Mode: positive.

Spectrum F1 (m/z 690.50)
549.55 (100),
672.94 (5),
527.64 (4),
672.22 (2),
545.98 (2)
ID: Likely inorganic or metal-containing ion. The spectrum may be mixed. tR 81.8 min. Energy setting: 35.

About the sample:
Listed for the study as a whole: food metagenome, blank sample
Mass spectrometer: LTQ-FT (Thermo Fisher Scientific)
Sample metadata: food: Cheeses (processed); organism: food metagenome
Title: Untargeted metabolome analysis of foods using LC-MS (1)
